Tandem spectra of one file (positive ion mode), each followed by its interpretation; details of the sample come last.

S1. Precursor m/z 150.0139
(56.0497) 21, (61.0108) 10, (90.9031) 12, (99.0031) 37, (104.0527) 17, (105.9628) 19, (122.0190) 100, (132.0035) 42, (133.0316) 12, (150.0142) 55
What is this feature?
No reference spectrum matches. Formula: undetermined. Precursor loses H2O to 132.0035, CO to 122.0190. Elutes at 1.4 min.

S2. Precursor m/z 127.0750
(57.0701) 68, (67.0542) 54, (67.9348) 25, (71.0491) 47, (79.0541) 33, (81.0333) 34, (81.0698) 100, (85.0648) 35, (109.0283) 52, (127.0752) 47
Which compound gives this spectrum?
C7H11O2+; most likely C7H10O2 as [M+H]+. No structure assigned. Elutes at 0.2 min.
Fragment ions: 57.0701 C4H9+ (loss of C3H2O2); 67.0542 C5H7+ (loss of C2H4O2); 71.0491 C4H7O+ (loss of C3H4O); 79.0541 C6H7+ (loss of CH4O2); 81.0333 C5H5O+ (loss of C2H6O); 81.0698 C6H9+ (loss of CH2O2); 85.0648 C5H9O+ (loss of C2H2O); 127.0752 C7H11O2+ precursor

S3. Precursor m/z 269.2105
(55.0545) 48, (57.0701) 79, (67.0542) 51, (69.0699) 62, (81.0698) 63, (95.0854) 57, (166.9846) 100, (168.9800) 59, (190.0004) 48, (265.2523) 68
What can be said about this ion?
Composition C16H29O3+; not identified further. Elutes at 3.2 min.
Fragment ions: 55.0545 C4H7+; 57.0701 C4H9+; 67.0542 C5H7+; 69.0699 C5H9+; 81.0698 C6H9+ (loss of C10H20O3); 95.0854 C7H11+ (loss of C9H18O3)
Possible structures for C16H28O3 [M+H]+ (probability): COC(C)(C)CCCC(C)CC=CC(C)=CC(=O)O, p=0.06; none of these, p=0.94

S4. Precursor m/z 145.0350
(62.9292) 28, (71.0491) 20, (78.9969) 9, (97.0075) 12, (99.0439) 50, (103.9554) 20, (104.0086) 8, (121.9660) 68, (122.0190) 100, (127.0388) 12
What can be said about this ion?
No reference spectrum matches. Formula: undetermined. By mass alone: 99.0439 C5H7O2+, 71.0491 C4H7O+. Elutes at 1.4 min.

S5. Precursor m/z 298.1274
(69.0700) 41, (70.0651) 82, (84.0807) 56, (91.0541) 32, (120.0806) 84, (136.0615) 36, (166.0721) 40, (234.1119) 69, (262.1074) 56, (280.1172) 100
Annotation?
C14H20NO6+; most likely C14H19NO6 as [M+H]+. No structure assigned. This scan alone may not settle the call. Elutes at 0.7 min.
Fragment ions: 69.0700 C5H9+; 70.0651 C4H8N+; 84.0807 C5H10N+; 91.0541 C7H7+; 120.0806 C8H10N+ (loss of C6H10O6); 234.1119 C13H16NO3+ (loss of CH2O2 + H2O); 262.1074 C14H16NO4+ (loss of 2 H2O); 280.1172 C14H18NO5+ (loss of H2O)
Possible structures for C14H19NO6 [M+H]+ (probability): O=C(O)C(Cc1ccccc1)NCC(=O)C(O)C(O)CO, p=0.14; O=C(O)C(Cc1ccccc1)NCC1(O)OCC(O)C1O, p=0.11; none of these, p=0.75

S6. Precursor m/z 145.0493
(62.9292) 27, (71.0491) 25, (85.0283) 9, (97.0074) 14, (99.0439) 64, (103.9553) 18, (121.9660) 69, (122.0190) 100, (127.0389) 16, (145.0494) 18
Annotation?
Composition C6H9O4+; not identified further. Much of the strong signal is not assigned to this ion. Elutes at 0.9 min.

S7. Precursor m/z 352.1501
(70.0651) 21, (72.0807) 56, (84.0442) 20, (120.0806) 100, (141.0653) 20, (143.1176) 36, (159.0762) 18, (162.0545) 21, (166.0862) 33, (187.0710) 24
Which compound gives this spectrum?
Tentatively Ala-Asp-Phe, CC(N)C(=O)NC(CC(=O)O)C(=O)NC(Cc1ccccc1)C(=O)O or a related isomer (C16H21N3O6, [M+H]+). Elutes at 1.8 min.
Fragment ions: 70.0651 C4H8N+; 72.0807 C4H10N+; 84.0442 C4H6NO+; 120.0806 C8H10N+; 141.0653 C6H9N2O2+; 143.1176 C7H15N2O+; 159.0762 C6H11N2O3+ (loss of C10H11NO3); 162.0545 C9H8NO2+ (loss of C7H14N2O4); 166.0862 C9H12NO2+ (loss of C7H10N2O4); 187.0710 C7H11N2O4+ (loss of C9H11NO2)
Possible structures for C16H21N3O6 [M+H]+ (probability): Ala-Asp-Phe, CC(N)C(=O)NC(CC(=O)O)C(=O)NC(Cc1ccccc1)C(=O)O, p=0.37; none of these, p=0.63

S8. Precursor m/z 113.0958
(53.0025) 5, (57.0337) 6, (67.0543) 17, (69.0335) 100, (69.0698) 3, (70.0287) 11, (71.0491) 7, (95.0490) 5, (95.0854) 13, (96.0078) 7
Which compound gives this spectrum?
C7H13O+; most likely C7H12O as [M+H]+. No structure assigned. Elutes at 0.1 min.
Fragment ions: 57.0337 C3H5O+ (loss of C4H8); 67.0543 C5H7+ (loss of C2H6O); 69.0335 C4H5O+ (loss of C3H8); 71.0491 C4H7O+ (loss of C3H6); 95.0854 C7H11+ (loss of H2O)
Possible structures for C7H12O [M+H]+ (probability): 4-Heptenal, CCC=CCCC=O, p=0.26; 2-methylcyclohexanone, CC1CCCCC1=O, p=0.07; 1-Hepten-3-one, C=CC(=O)CCCC, p=0.05; 1,6-Heptadien-4-ol, C=CCC(O)CC=C, p=0.03; none of these, p=0.59

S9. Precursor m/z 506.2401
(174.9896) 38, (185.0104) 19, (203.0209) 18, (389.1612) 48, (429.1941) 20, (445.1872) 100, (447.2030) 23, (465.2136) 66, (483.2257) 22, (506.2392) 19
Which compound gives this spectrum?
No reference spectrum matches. Tentative formulas, best first: C26H37ClN3O5+, score 0.10. Elutes at 2.7 min.

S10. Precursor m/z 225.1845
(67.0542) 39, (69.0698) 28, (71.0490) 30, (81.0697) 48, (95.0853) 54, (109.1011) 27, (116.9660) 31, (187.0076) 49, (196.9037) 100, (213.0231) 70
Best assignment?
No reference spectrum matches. Formula: undetermined. By mass alone: 109.1011 C8H13+, 95.0853 C7H11+, 81.0697 C6H9+, 71.0490 C4H7O+, 69.0698 C5H9+, 67.0542 C5H7+. Elutes at 1.8 min.

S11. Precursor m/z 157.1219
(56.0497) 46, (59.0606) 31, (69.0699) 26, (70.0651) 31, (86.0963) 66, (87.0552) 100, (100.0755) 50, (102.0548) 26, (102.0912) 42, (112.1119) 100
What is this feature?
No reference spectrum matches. Formula: undetermined. By mass alone: 112.1119 C7H14N+, 102.0912 C5H12NO+, 100.0755 C5H10NO+, 87.0552 C3H7N2O+, 86.0963 C5H12N+, 69.0699 C5H9+. Commonly read as 86.0963 (leucine or isoleucine immonium), though other structures fit. Elutes at 4.0 min.

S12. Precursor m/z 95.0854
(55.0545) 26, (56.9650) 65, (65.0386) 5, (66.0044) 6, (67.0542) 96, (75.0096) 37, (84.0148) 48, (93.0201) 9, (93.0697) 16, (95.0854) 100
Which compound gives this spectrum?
Composition C7H11+; not identified further. Possibly formed in the source. Elutes at 1.2 min.

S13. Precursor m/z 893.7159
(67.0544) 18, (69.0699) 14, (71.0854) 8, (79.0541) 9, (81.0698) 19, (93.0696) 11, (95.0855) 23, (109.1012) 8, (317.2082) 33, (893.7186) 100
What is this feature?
C55H98NaO7+; most likely C55H98O7 as [M+Na]+. No structure assigned. Elutes at 4.3 min.
Fragment ions: 67.0544 C5H7+; 69.0699 C5H9+; 71.0854 C5H11+; 79.0541 C6H7+; 81.0698 C6H9+; 93.0696 C7H9+; 95.0855 C7H11+; 109.1012 C8H13+; 317.2082 C18H30NaO3+; 893.7186 C55H98NaO7+ precursor

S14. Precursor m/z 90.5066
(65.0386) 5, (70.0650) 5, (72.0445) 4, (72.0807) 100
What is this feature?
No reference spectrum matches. Formula: undetermined. Elutes at 3.1 min.

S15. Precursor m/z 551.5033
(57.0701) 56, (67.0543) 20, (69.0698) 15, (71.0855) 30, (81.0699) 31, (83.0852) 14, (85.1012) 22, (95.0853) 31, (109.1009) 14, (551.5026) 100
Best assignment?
Best ion formula, uncertain: C35H67O4+. Elutes at 3.6 min.
Fragment ions: 57.0701 C4H9+; 67.0543 C5H7+; 69.0698 C5H9+; 71.0855 C5H11+; 81.0699 C6H9+; 83.0852 C6H11+; 85.1012 C6H13+; 95.0853 C7H11+; 109.1009 C8H13+; 551.5026 C35H67O4+ precursor

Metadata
Instrument: Q Exactive
Sample: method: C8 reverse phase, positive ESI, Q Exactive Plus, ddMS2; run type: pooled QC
Study: Mice GIMap Stomach Positive
MassIVE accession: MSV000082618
